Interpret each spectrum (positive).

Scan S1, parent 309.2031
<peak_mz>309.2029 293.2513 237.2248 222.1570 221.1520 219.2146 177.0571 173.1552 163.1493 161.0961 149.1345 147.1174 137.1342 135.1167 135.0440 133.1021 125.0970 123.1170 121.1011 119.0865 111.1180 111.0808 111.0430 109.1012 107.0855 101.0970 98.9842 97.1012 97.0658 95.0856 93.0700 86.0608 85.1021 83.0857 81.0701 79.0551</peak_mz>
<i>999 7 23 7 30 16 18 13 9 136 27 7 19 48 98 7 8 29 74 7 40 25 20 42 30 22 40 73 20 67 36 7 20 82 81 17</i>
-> Likely formula C16H30O4 ([M+Na]+, ion C16H30NaO4+). This ion alone may not settle the call. RT = 6.7 min.
Fragment ions: m/z 79.0551 C6H7+; m/z 81.0701 C6H9+; m/z 83.0857 C6H11+; m/z 85.1021 C6H13+; m/z 93.0700 C7H9+; m/z 95.0856 C7H11+; m/z 97.0658 C6H9O+; m/z 97.1012 C7H13+; m/z 101.0970 C6H13O+; m/z 107.0855 C8H11+; m/z 109.1012 C8H13+; m/z 111.0808 C7H11O+; m/z 119.0865 C9H11+; m/z 125.0970 C8H13O+; m/z 133.1021 C10H13+; m/z 147.1174 C11H15+; m/z 161.0961 C11H13O+; m/z 221.1520 C12H22NaO2+ (loss of C4H8O2); m/z 309.2029 precursor

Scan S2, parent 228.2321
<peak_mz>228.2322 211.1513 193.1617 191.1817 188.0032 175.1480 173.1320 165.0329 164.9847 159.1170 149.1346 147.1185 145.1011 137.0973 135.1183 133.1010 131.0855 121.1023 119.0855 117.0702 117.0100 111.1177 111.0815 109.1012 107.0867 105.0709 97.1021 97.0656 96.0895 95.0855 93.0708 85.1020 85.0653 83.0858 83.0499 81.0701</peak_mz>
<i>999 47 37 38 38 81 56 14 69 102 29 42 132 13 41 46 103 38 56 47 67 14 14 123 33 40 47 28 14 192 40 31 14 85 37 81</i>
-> Best ion formula, uncertain: C14H30NO+. RT = 6.8 min

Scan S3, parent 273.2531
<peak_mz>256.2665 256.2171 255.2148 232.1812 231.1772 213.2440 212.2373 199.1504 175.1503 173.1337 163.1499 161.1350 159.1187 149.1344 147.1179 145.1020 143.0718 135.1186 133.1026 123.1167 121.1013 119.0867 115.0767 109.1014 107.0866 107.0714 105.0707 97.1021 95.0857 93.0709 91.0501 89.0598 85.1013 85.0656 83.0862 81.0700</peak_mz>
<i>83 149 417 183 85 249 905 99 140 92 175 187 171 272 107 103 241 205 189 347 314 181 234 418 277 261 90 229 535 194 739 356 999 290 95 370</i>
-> Small ions: 97.1021 C7H13+, 89.0598 C4H9O2+, 85.1013 C6H13+, 85.0656 C5H9O+, 83.0862 C6H11+. Commonly read as 89.0598 (polyethylene glycol unit), though other structures fit. Formula candidates: C15H33N2O2+ 0.20. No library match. RT = 6.8 min

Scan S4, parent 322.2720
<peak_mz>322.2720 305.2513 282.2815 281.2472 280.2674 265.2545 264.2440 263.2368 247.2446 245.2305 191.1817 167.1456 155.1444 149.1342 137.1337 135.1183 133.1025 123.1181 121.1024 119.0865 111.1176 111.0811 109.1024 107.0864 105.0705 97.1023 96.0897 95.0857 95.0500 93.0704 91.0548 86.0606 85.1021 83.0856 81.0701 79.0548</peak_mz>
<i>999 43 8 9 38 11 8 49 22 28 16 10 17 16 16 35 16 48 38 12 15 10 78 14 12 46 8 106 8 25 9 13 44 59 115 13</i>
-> Ion formula C20H36NO2+; adduct and structure open. This scan alone may not settle the call. RT = 6.8 min.
Fragment ions: m/z 79.0548 C6H7+; m/z 81.0701 C6H9+; m/z 83.0856 C6H11+; m/z 85.1021 C6H13+; m/z 91.0548 C7H7+; m/z 93.0704 C7H9+; m/z 95.0500 C6H7O+; m/z 95.0857 C7H11+; m/z 105.0705 C8H9+; m/z 107.0864 C8H11+; m/z 111.0811 C7H11O+; m/z 111.1176 C8H15+; m/z 119.0865 C9H11+; m/z 263.2368 C18H31O+ (loss of C2H5NO); m/z 281.2472 C18H33O2+ (loss of C2H3N); m/z 322.2720 precursor

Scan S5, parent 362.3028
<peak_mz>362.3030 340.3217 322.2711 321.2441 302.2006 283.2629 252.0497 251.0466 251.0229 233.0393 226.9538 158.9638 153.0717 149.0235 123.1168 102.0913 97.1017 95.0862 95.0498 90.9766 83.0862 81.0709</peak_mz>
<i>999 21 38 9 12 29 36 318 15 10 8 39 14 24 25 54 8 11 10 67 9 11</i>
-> Ion formula C21H41NNaO2+; adduct and structure open. This ion alone may not settle the call. RT = 7.0 min

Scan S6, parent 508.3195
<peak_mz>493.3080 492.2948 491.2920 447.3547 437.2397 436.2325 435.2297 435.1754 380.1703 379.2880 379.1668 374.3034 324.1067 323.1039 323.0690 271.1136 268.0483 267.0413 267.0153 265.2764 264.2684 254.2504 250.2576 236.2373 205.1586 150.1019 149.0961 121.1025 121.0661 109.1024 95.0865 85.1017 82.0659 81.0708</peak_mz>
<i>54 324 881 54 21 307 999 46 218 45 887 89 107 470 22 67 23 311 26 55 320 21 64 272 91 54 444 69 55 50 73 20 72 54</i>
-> Best ion formula, uncertain: C28H47NO5P+. RT = 7.1 min.
Fragment ions: m/z 81.0708 C6H9+; m/z 95.0865 C7H11+; m/z 149.0961 C10H13O+; m/z 205.1586 C14H21O+; m/z 236.2373 C16H30N+; m/z 264.2684 C18H34N+; m/z 267.0413 C12H12O5P+; m/z 323.1039 C16H20O5P+; m/z 379.1668 C20H28O5P+; m/z 435.2297 C24H36O5P+ (loss of C4H11N); m/z 491.2920 C28H44O5P+ (loss of NH3)

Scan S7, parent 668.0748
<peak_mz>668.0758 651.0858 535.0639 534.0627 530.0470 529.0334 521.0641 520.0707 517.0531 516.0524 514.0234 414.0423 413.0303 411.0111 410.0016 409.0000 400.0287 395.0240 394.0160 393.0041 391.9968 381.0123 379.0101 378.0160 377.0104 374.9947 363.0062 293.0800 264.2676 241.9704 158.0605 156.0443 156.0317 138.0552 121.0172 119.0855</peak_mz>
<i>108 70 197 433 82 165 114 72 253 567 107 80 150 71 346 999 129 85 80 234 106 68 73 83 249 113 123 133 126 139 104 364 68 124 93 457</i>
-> Small ions: 138.0552 C7H8NO2+, 119.0855 C9H11+. Formula: undetermined. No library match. RT = 7.1 min

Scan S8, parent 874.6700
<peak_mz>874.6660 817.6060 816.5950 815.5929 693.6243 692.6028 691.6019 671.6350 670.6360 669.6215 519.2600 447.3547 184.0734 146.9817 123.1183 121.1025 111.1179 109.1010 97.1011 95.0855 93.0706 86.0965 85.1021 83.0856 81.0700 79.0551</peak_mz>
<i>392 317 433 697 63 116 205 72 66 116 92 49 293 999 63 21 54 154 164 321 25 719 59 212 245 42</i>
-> Small ions: 109.1010 C8H13+, 97.1011 C7H13+, 95.0855 C7H11+, 86.0965 C5H12N+, 85.1021 C6H13+, 83.0856 C6H11+, 81.0700 C6H9+. Formula: undetermined. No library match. RT = 7.1 min

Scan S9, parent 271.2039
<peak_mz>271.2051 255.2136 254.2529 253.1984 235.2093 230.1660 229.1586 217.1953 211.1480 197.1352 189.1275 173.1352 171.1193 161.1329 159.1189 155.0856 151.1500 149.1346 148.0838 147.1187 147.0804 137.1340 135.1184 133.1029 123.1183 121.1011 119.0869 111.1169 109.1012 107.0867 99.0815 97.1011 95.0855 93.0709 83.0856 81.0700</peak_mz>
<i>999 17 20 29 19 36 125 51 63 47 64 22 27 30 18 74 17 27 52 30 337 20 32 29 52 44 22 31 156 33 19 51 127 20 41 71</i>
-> Best ion formula, uncertain: C19H27O+. This scan alone may not settle the call. RT = 7.2 min.
Fragment ions: m/z 81.0700 C6H9+; m/z 83.0856 C6H11+; m/z 95.0855 C7H11+; m/z 97.1011 C7H13+; m/z 109.1012 C8H13+; m/z 111.1169 C8H15+; m/z 147.0804 C10H11O+; m/z 155.0856 C12H11+; m/z 161.1329 C12H17+; m/z 189.1275 C13H17O+ (loss of C6H10); m/z 211.1480 C16H19+ (loss of C3H8O); m/z 217.1953 C16H25+ (loss of C3H2O); m/z 229.1586 C16H21O+ (loss of C3H6); m/z 230.1660 C16H22O+•; m/z 271.2051 precursor

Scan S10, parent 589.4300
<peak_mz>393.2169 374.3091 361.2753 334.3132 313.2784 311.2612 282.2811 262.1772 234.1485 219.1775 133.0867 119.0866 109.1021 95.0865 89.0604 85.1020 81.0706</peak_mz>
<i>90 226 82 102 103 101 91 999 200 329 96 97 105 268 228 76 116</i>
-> Small ions: 133.0867 C6H13O3+, 109.1021 C8H13+, 89.0604 C4H9O2+, 85.1020 C6H13+, 81.0706 C6H9+. Commonly read as 89.0604 (polyethylene glycol unit), though other structures fit. Formula: undetermined. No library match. RT = 7.2 min

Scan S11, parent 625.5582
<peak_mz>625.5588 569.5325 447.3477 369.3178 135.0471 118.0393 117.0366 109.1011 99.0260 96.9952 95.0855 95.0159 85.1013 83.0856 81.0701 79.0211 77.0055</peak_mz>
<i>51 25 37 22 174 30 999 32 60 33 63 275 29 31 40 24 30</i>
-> Small ions: 95.0855 C7H11+. Formula candidates: C39H77O3S+ 0.24. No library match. RT = 7.3 min

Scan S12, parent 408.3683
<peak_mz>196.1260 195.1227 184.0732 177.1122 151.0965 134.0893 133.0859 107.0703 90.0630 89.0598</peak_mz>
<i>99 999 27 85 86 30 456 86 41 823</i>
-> [M+NH4]+ of C22H46O5; a weak lead is 2-[2-[2-(2-tetradecoxyethoxy)ethoxy]ethoxy]ethanol, CCCCCCCCCCCCCCOCCOCCOCCOCCO or something close to it. RT = 7.3 min.
Possible structures for C22H46O5 [M+NH4]+ (probability): 2-[2-[2-(2-tetradecoxyethoxy)ethoxy]ethoxy]ethanol, CCCCCCCCCCCCCCOCCOCCOCCOCCO, p=0.64; other, p=0.36
Fragment ions: m/z 107.0703 C4H11O3+; m/z 151.0965 C6H15O4+; m/z 195.1227 C8H19O5+

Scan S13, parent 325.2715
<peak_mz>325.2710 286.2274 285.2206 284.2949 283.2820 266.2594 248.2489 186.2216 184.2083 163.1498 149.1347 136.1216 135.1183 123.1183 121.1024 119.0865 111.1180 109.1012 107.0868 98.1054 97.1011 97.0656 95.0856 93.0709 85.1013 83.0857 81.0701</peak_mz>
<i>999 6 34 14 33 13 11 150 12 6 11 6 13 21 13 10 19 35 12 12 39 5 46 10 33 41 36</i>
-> Small ions: 109.1012 C8H13+, 97.1011 C7H13+, 95.0856 C7H11+, 85.1013 C6H13+, 83.0857 C6H11+, 81.0701 C6H9+. Formula: undetermined. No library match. RT = 7.4 min

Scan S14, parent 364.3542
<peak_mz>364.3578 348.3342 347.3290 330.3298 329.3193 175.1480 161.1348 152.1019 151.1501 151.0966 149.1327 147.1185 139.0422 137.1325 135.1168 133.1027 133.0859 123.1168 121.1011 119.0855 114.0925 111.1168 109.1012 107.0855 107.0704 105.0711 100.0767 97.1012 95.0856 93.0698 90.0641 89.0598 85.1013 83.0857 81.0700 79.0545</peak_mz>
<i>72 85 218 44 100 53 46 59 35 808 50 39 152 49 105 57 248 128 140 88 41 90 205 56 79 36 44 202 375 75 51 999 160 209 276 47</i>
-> Best ion formula, uncertain: C24H46NO+. RT = 7.4 min

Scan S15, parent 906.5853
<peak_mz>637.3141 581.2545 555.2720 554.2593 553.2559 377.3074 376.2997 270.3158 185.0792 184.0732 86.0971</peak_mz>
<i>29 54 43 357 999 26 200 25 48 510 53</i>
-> Best ion formula, uncertain: C50H85NO11P+. RT = 7.5 min.
Fragment ions: m/z 86.0971 C5H12N+; m/z 184.0732 C5H15NO4P+; m/z 553.2559 C28H42O9P+; m/z 555.2720 C28H44O9P+; m/z 581.2545 C29H42O10P+

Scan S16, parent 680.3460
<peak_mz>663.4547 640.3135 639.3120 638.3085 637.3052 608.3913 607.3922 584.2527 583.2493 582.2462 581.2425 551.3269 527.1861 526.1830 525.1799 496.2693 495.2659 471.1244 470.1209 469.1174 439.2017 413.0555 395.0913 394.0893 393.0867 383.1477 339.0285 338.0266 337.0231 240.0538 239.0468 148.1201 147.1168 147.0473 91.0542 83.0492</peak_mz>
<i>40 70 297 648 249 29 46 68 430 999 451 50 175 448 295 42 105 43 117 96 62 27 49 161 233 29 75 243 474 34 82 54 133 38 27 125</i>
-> Small ions: 147.1168 C11H15+, 83.0492 C5H7O+. Formula: undetermined. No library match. RT = 7.5 min

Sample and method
The study covers: Homo sapiens, Propionibacterium acnes
Acquired on: Q Exactive
Preparation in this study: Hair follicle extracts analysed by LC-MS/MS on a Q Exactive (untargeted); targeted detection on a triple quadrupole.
Material: hair follicle extract
Title: hair follicles propimycin detection
